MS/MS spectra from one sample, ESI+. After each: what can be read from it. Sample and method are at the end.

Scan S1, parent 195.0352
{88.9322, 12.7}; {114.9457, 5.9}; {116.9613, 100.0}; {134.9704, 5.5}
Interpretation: Reads as inorganic or metal-containing ion. Confidence 0.80. Elutes at 0.2 min.

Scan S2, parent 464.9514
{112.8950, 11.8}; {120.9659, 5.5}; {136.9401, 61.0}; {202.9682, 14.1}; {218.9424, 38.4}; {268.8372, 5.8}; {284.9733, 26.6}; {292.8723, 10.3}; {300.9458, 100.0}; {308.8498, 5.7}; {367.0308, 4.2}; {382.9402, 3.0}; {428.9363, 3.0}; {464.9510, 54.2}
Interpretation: Reads as inorganic or metal-containing ion. Confidence 0.80. Elutes at 0.4 min.

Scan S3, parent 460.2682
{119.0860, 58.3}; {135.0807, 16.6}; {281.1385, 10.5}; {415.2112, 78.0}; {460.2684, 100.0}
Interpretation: Best ion formula, uncertain: C26H38NO6+. Confidence 0.59. Elutes at 0.6 min.
Assigned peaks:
460.2684 C26H38NO6+ (precursor)
415.2112 C24H31O6+ (loss of C2H7N)
281.1385 C15H21O5+ (loss of C11H17NO)
135.0807 C9H11O+
119.0860 C9H11+

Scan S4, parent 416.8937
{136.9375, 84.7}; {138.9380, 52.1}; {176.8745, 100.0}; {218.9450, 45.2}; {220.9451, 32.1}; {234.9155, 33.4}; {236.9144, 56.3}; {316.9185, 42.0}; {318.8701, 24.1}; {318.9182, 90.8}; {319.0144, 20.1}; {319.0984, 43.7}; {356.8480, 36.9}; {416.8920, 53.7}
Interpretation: Reads as inorganic or metal-containing ion. Confidence 0.80. Elutes at 0.5 min.

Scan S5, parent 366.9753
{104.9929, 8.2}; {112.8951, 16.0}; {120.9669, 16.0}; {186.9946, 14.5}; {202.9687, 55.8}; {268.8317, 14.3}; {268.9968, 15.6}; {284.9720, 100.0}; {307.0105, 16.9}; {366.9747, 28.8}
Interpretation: Reads as inorganic or metal-containing ion. Confidence 0.80. Elutes at 0.4 min.

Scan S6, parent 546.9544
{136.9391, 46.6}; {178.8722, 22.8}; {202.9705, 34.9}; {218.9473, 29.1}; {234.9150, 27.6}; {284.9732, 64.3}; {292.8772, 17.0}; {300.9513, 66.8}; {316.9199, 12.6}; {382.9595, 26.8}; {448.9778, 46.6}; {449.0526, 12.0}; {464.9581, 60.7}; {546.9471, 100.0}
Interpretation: Reads as inorganic or metal-containing ion. Confidence 0.80. Elutes at 0.4 min.

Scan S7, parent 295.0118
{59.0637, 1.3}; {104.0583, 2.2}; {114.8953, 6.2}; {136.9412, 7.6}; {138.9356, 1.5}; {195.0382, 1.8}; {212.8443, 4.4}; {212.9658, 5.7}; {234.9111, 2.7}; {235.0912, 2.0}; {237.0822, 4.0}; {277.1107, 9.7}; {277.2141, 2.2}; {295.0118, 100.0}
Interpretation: Reads as inorganic or metal-containing ion. Confidence 0.80. Elutes at 0.5 min.

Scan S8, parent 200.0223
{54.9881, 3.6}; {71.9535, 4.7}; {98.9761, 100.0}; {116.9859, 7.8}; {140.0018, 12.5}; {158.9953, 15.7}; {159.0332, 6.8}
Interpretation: Probably not a sample metabolite as such: calcium adduct ion, CaC6H10NO4+. Confidence 0.80. Elutes at 0.1 min.

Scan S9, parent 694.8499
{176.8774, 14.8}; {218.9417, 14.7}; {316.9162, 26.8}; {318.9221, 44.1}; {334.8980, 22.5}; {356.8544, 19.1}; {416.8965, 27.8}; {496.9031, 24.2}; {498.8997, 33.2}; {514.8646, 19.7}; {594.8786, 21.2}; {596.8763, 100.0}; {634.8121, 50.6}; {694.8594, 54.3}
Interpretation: Reads as inorganic or metal-containing ion. Confidence 0.80. Elutes at 0.5 min.

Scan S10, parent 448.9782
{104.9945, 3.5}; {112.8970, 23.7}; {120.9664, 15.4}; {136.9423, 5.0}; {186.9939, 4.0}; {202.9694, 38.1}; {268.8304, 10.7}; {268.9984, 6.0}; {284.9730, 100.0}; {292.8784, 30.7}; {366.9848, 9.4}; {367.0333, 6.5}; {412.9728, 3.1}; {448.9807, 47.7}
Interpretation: Reads as inorganic or metal-containing ion. Confidence 0.80. Elutes at 0.4 min.

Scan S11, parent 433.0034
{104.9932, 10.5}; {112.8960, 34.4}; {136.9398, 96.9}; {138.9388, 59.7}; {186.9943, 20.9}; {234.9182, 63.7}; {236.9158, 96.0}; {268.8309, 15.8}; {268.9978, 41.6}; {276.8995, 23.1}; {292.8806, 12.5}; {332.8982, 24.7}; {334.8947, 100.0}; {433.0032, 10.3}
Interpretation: Reads as inorganic or metal-containing ion. Confidence 0.80. Elutes at 0.4 min.

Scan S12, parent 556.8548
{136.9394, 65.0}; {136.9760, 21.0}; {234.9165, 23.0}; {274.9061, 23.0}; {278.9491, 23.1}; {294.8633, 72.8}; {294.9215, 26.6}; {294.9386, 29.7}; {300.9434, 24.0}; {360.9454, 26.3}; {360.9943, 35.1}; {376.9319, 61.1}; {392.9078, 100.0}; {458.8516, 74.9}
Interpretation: Reads as inorganic or metal-containing ion. A better scan would help confirm this. Confidence 0.75. Elutes at 0.4 min.

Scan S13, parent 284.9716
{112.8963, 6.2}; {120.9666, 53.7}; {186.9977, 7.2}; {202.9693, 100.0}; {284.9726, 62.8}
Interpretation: Reads as inorganic or metal-containing ion. Confidence 0.80. Elutes at 0.4 min.

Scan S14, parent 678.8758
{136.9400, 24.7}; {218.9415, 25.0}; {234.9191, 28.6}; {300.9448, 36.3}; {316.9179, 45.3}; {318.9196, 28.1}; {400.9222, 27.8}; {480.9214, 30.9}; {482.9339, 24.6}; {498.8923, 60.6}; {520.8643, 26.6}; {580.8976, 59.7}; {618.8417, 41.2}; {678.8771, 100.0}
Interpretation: Reads as inorganic or metal-containing ion. A better scan would help confirm this. Confidence 0.76. Elutes at 0.5 min.

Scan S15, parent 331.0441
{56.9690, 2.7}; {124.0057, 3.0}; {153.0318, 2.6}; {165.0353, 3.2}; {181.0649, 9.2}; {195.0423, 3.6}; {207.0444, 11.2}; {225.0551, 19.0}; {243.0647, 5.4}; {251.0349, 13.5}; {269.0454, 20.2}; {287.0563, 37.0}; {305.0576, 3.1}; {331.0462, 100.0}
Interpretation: Probably not a sample metabolite as such: calcium adduct ion, CaC10H15N2O8+. A better scan would help confirm this. Confidence 0.75. Elutes at 0.3 min.

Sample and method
Method: positive mode
Run type: pooled QC
Data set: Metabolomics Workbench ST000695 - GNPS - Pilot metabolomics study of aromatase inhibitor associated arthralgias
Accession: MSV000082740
